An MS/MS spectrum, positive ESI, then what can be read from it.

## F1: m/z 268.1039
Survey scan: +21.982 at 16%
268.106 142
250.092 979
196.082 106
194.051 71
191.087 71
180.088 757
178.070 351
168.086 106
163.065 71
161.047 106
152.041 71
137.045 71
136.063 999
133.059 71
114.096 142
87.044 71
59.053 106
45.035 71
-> Neutral losses: C5H8O4 to 136.063. Fragments with one fitting formula: 87.044 C4H7O2+. No formula scored well. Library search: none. tR 182 s.

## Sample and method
Organism or sample type: Haliotis discus hannai
Mass spectrometer: ABI Sciex 5600 TripleTOF
Acclimation: 30 °C for 62 days
Method: positive ion mode, HILIC
Treatment: 31 °C acute heat for 3 hours
Material: hepatopancreas
Sample metadata: chromatography: HILIC; Acquity UPLC BEH Amide (100 x 2.1mm, 1.7µm); heat exposure: group H exposure to 31°C for 3hours
Project: Metabolomics Adaptation of Juvenile Pacific Abalone Haliotis discus hannai to Heat Stress
